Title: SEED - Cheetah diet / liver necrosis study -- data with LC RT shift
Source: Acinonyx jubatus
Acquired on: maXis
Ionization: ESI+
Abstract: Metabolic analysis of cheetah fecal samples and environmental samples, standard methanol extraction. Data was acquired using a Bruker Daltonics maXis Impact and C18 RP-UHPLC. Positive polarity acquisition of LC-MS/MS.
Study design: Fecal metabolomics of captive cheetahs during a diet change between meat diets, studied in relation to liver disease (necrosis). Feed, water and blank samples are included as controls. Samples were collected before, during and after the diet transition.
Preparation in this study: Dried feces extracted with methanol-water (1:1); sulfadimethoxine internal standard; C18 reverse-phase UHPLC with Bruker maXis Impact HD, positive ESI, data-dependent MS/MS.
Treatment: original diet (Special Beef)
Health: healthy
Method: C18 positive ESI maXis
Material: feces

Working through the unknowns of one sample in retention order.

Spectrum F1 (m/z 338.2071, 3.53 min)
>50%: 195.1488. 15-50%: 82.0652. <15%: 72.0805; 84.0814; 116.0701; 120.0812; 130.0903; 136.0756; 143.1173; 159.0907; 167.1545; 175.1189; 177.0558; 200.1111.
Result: Fragments with one fitting formula: 167.1545 C10H19N2+, 136.0756 C8H10NO+, 120.0812 C8H10N+, 82.0652 C5H8N+, 72.0805 C4H10N+.

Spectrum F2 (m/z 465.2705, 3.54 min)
>50%: 195.1504 [C11H19N2O+]. 15-50%: 116.0707 [C5H10NO2+]; 120.0795; 148.1124 [C10H14N+]; 165.1396 [C10H17N2+]; 187.1451 [C9H19N2O2+]; 209.1297 [C11H17N2O2+]; 223.1431; 261.1978; 278.2225 [C16H28N3O+]; 322.2122 [C17H28N3O3+]. <15%: 70.0667; 86.0978; 221.1274.
Result: Tentative composition C23H37N4O6+. This scan alone may not settle the call.

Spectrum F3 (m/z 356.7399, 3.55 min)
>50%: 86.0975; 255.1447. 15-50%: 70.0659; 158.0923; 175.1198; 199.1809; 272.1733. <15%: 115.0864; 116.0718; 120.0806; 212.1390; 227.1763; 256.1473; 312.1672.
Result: Fragments with one fitting formula: 120.0806 C8H10N+, 115.0864 C5H11N2O+.

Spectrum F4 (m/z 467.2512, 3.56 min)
>50%: 120.0810 [C8H10N+]; 165.1389 [C10H17N2+]; 195.1487 [C11H19N2O+]. 15-50%: 86.0969 [C5H12N+]; 148.1119 [C10H14N+]; 176.1067 [C11H14NO+]; 187.1438 [C9H19N2O2+]; 209.1291 [C11H17N2O2+]; 221.1279 [C12H17N2O2+]; 223.1440 [C12H19N2O2+]; 231.1136 [C13H15N2O2+]; 261.1964 [C16H25N2O+]; 278.2228 [C16H28N3O+]; 322.2122 [C17H28N3O3+].
Result: Ion C22H35N4O7+, likely [M+H]+ of C22H34N4O7; structure open. Class: Polypeptides.
Structure candidates for C22H34N4O7 [M+H]+, most likely first: CC(C)CC(NC(=O)C(NC(=O)C(N)Cc1ccccc1)C(C)O)C(=O)NC(CO)C(=O)O (in silico), p=0.11; CCC(C)C(NC(=O)C(NC(=O)C(N)Cc1ccccc1)C(C)O)C(=O)NC(CO)C(=O)O (in silico), p=0.04; none of these, p=0.85

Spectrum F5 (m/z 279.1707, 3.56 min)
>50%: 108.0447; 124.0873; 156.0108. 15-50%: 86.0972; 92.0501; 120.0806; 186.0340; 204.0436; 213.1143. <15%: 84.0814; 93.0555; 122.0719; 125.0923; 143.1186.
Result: Tentative composition C15H23N2O3+.

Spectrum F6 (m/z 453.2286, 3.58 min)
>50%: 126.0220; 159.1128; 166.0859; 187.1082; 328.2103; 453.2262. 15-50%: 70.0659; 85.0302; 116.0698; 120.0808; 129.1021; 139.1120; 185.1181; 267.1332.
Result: Fragments with one fitting formula: 159.1128 C7H15N2O2+, 139.1120 C9H15O+, 129.1021 C6H13N2O+, 120.0808 C8H10N+.

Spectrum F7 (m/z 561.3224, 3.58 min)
>50%: 129.1028 [C6H13N2O+]; 143.1187 [C7H15N2O+]; 171.1127 [C8H15N2O2+]; 228.1351 [C10H18N3O3+]; 254.1507 [C12H20N3O3+]. 15-50%: 86.0972 [C5H12N+]; 116.0715 [C5H10NO2+]; 143.0819 [C6H11N2O2+]; 155.0824 [C7H11N2O2+]; 157.0967 [C7H13N2O2+]; 173.0920 [C7H13N2O3+]; 272.1616 [C12H22N3O4+]; 325.1895 [C17H27NO5+•]; 343.1977 [C15H27N4O5+].
Result: Tentative composition C24H45N6O9+.

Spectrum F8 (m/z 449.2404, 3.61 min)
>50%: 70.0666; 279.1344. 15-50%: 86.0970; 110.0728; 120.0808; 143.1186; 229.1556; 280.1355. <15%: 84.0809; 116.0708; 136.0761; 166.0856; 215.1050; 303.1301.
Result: Fragments with one fitting formula: 136.0761 C8H10NO+, 120.0808 C8H10N+, 116.0708 C5H10NO2+, 86.0970 C5H12N+, 84.0809 C5H10N+.

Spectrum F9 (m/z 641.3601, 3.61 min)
>50%: 329.1815. 15-50%: 129.1025 [C6H13N2O+]; 155.0816 [C7H11N2O2+]; 214.1187 [C9H16N3O3+]; 254.1499 [C12H20N3O3+]; 285.1916 [C13H25N4O3+]; 330.1851. <15%: 157.0974 [C7H13N2O2+]; 173.0907; 226.1554 [C11H20N3O2+]; 232.1288 [C9H18N3O4+]; 313.1860 [C13H29O8+]; 566.3318; 641.3640 [C28H49N8O9+ (precursor)].
Result: [M+H]+ of C28H48N8O9; a weak lead is CC(C)C(NC(=O)CN)C(=O)NCC(=O)NC(C(=O)N1CCCC1C(=O)NCC(=O)NC(C(=O)NCC(=O)O)C(C)C)C(C)C or something close to it. Class: Polypeptides.
Structure candidates for C28H48N8O9 [M+H]+, most likely first: CC(C)C(NC(=O)CN)C(=O)NCC(=O)NC(C(=O)N1CCCC1C(=O)NCC(=O)NC(C(=O)NCC(=O)O)C(C)C)C(C)C, p=0.60; none of these, p=0.40

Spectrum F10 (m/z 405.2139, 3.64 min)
>50%: 188.0707 [C11H10NO2+]. 15-50%: 159.0916 [C10H11N2+]; 173.1287 [C8H17N2O2+]; 205.0975 [C11H13N2O2+]; 306.1443 [C15H20N3O4+ (loss of C5H9NO)]. <15%: 70.0659 [C4H8N+]; 72.0813 [C4H10N+]; 128.1072 [C7H14NO+]; 130.0668; 146.0608 [C9H8NO+]; 189.0737; 206.1002; 260.1410; 288.1302.
Result: [M+H]+ of C20H28N4O5; probably CC(C)C(N)C(=O)NC(C(=O)NC(Cc1c[nH]c2ccccc12)C(=O)O)C(C)O or a near isomer. Class: Polypeptides.
Structure candidates for C20H28N4O5 [M+H]+, most likely first: CC(C)C(N)C(=O)NC(C(=O)NC(Cc1c[nH]c2ccccc12)C(=O)O)C(C)O, p=0.72; none of these, p=0.28

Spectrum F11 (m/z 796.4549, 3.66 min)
>50%: 187.1078 [C8H15N2O3+]; 254.1497 [C12H20N3O3+]; 353.2198; 410.2430 [C22H30N6O2+•]; 454.2670; 509.3115; 610.3569 [C28H48N7O8+]; 640.3643 [C24H50N9O11+]; 796.4540 [C36H62N9O11+ (precursor)]. 15-50%: 173.0917 [C7H13N2O3+]; 189.0872 [C7H13N2O4+]; 226.1545 [C11H20N3O2+]; 288.1580; 436.2537 [C20H38NO9+].
Result: Tentative composition C36H62N9O11+.

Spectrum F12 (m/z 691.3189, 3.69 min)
>50%: 309.1237 [C18H17N2O3+]. 15-50%: 120.0808 [C8H10N+]; 136.0753 [C8H10NO+]; 173.0920 [C7H13N2O3+]; 175.0860 [C10H11N2O+]; 189.0872 [C7H13N2O4+]; 219.1350 [C9H19N2O4+]; 242.1488; 283.1432; 310.1272; 527.2463. <15%: 132.1017 [C6H14NO2+]; 222.0749 [C9H10N4O3+•]; 249.0870 [C12H13N2O4+].
Result: Tentative composition C33H47N4O12+. This scan alone may not settle the call.

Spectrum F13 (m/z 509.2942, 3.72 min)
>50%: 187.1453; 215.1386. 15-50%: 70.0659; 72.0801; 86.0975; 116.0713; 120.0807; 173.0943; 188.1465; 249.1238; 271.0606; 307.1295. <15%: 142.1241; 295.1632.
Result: Fragments with one fitting formula: 120.0807 C8H10N+.

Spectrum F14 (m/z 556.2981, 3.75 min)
>50%: 213.1239 [C10H17N2O3+]. 15-50%: 70.0660 [C4H8N+]; 129.1030 [C6H13N2O+]; 155.0809 [C7H11N2O2+]; 173.0904; 209.0910 [C8H11N5O2+•]; 214.1236 [C14H16NO+]; 227.1044; 229.1543 [C11H21N2O3+]; 286.1782; 383.2295 [C18H31N4O5+]. <15%: 86.0969 [C5H12N+]; 116.0698; 183.1491 [C10H19N2O+].
Result: Ion C25H42N5O9+, likely [M+H]+ of C25H41N5O9; structure open. This scan alone may not settle the call.
Structure candidates for C25H41N5O9 [M+H]+, most likely first: CC(=O)NC(C(=O)NC(C(=O)NC(C(=O)N1CCCC1C(=O)N1CCCC1C(=O)O)C(C)C)C(C)O)C(C)O (in silico), p=0.19; none of these, p=0.81

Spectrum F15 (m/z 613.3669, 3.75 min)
>50%: 613.3669 [C27H49N8O8+ (precursor)]. <15%: 70.0663; 86.0979; 116.0704 [C5H10NO2+]; 129.1015; 155.0818 [C7H11N2O2+]; 158.0940; 173.0926 [C7H13N2O3+]; 175.1181; 187.1439 [C9H19N2O2+]; 189.0855; 271.1784; 287.0577; 326.1719.
Result: Ion C27H49N8O8+, likely [M+H]+ of C27H48N8O8; structure open.

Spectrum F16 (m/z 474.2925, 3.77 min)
>50%: 143.1189 [C7H15N2O+]; 145.0970 [C6H13N2O2+]; 171.1135 [C8H15N2O2+]; 254.1496 [C12H20N3O3+]. 15-50%: 86.0963 [C5H12N+]; 120.0816 [C8H10N+]; 132.1023 [C6H14NO2+]; 155.0822 [C7H11N2O2+]; 173.0912; 203.1393 [C9H19N2O3+]; 272.1609 [C12H22N3O4+]; 297.1908 [C13H29O7+]; 325.1858. <15%: 197.1301.
Result: Ion C21H40N5O7+, likely [M+H]+ of C21H39N5O7; structure open. Class: Carboxylic acids and derivatives.

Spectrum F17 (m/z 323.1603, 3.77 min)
>50%: 164.0708 [C9H10NO2+]. 15-50%: 124.0767 [C7H10NO+]; 136.0762 [C8H10NO+]. <15%: 81.0707; 125.0783; 137.0790; 147.1187; 165.0744; 182.0802.
Result: The ion is C16H23N2O5+. This scan alone may not settle the call.

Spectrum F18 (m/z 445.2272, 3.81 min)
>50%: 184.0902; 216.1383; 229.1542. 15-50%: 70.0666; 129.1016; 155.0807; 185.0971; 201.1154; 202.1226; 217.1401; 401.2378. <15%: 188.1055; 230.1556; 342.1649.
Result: Precursor loses CO2 to 401.2378.

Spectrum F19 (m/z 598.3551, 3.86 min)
>50%: 181.0494 [C9H9O4+]. 15-50%: 129.1028 [C6H13N2O+]; 155.0823 [C7H11N2O2+]; 167.0702 [C9H11O3+]; 173.0919 [C7H13N2O3+]; 254.1499 [C12H20N3O3+]; 329.1820 [C14H25N4O5+]. <15%: 70.0661 [C4H8N+]; 86.0973 [C5H12N+]; 110.0714 [C5H8N3+]; 116.0719; 120.0809 [C8H10N+]; 161.0921 [C6H13N2O3+]; 189.0882.
Result: Tentative composition C27H48N7O8+. This scan alone may not settle the call.

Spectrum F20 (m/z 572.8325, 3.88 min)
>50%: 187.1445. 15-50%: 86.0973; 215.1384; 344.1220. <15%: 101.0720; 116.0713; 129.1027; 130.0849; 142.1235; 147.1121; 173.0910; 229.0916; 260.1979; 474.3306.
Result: Fragments with one fitting formula: 129.1027 C6H13N2O+.

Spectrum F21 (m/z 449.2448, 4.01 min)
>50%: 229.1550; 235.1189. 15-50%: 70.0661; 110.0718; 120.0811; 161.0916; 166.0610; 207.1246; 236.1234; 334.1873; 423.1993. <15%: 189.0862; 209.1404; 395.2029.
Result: Probably not a sample metabolite as such: magnesium adduct ion, MgC17H37N4O8+.

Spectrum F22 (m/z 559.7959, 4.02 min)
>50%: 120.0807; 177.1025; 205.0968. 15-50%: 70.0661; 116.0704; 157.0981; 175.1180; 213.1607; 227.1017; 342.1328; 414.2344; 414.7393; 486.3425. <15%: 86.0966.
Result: Fragments with one fitting formula: 120.0807 C8H10N+, 116.0704 C5H10NO2+, 86.0966 C5H12N+.

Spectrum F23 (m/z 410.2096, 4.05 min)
>50%: 172.1160 [C9H18NS+]; 217.1369 [C10H21N2OS+]. 15-50%: 86.0972 [C5H12N+]; 104.0518; 120.0804 [C8H10N+]; 218.1398. <15%: 126.0232; 130.0638; 132.0481 [C5H10NOS+]; 141.1055; 202.0849; 237.1236 [C12H17N2O3+]; 311.0260; 329.0420.
Result: Ion C20H32N3O4S+, likely [M+H]+ of C20H31N3O4S; structure open. Class: Polypeptides.
Structure candidates for C20H31N3O4S [M+H]+, most likely first: Met-Leu-Phe acetate salt, CSCCC(N)C(=O)NC(CC(C)C)C(=O)NC(Cc1ccccc1)C(=O)O, p=0.30; Met-Ile-Phe, CCC(C)C(NC(=O)C(N)CCSC)C(=O)NC(Cc1ccccc1)C(=O)O, p=0.10; none of these, p=0.60

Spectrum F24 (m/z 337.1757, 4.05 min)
>50%: 164.0710 [C9H10NO2+]; 202.1223 [C13H16NO+]; 255.0658. 15-50%: 136.0754 [C8H10NO+]; 182.0814 [C9H12NO3+]. <15%: 124.0765 [C7H10NO+]; 130.0649 [C9H8N+]; 143.1195; 159.0936; 165.0747; 199.0735; 203.1270; 216.1390 [C14H18NO+]; 256.0724.
Result: Tentative composition C17H25N2O5+. This ion alone may not settle the call.

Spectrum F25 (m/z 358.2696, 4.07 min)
>50%: 86.0968 [C5H12N+]. 15-50%: 199.1804 [C11H23N2O+]; 206.1167; 235.1429. <15%: 87.1021; 105.0714; 120.0849; 133.1011 [C10H13+]; 166.0846; 187.1431; 207.1188; 217.1338; 218.1157; 245.1839.
Result: Tentative composition C18H36N3O4+.

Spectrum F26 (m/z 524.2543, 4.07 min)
>50%: 120.0811 [C8H10N+]; 180.1016 [C10H14NO2+]. 15-50%: 86.0975; 129.1018 [C6H13N2O+]; 155.0808 [C7H11N2O2+]; 170.0935 [C7H12N3O2+]; 199.1790; 217.0958 [C10H11N5O+•]; 218.0969; 227.1760 [C12H23N2O2+]; 245.0943; 262.1195 [C13H16N3O3+]; 263.1402 [C14H19N2O3+]; 311.1717 [C14H23N4O4+].
Result: Ion C24H38N5O6S+, likely [M+H]+ of C24H37N5O6S; structure open. Class: Polypeptides.
Structure candidates for C24H37N5O6S [M+H]+, most likely first: CCC(C)C(NC(=O)C(CCSC)NC(=O)C(CC(N)=O)NC(=O)C(N)Cc1ccccc1)C(=O)O (in silico), p=0.09; CSCCC(NC(=O)C(CC(N)=O)NC(=O)C(N)Cc1ccccc1)C(=O)NC(CC(C)C)C(=O)O (in silico), p=0.05; none of these, p=0.86

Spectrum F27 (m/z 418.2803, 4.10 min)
>50%: 193.1588 [C13H21O+]; 418.2788 [C21H40NO7+ (precursor)]. 15-50%: 85.0296; 141.1277 [C9H17O+]; 144.1028 [C7H14NO2+]; 155.1078 [C9H15O2+]; 175.1487 [C13H19+]; 180.1024 [C10H14NO2+]; 194.1631; 195.1384 [C12H19O2+]; 221.1543 [C14H21O2+]; 239.1649 [C14H23O3+]; 400.2719; 416.2611.
Result: Ion C21H40NO7+, likely [M+H]+ of C21H39NO7; structure open.

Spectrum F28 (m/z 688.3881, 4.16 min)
>50%: 230.0777 [C8H12N3O5+]; 426.1984. 15-50%: 86.0975 [C5H12N+]; 173.0907; 187.1435 [C9H19N2O2+]; 189.0890 [C8H9N6+]; 202.0802; 215.1391 [C10H19N2O3+]; 343.1613 [C14H23N4O6+]; 349.2185; 444.2105; 474.2257; 476.2466 [C18H34N7O8+]; 539.2817 [C24H39N6O8+].
Result: Ion C30H54N7O11+, likely [M+H]+ of C30H53N7O11; structure open. This scan alone may not settle the call.

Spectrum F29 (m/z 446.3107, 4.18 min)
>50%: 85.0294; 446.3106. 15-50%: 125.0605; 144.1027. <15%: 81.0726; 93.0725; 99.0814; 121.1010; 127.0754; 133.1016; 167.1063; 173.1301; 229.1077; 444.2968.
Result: Fragments with one fitting formula: 133.1016 C10H13+, 127.0754 C7H11O2+, 121.1010 C9H13+.
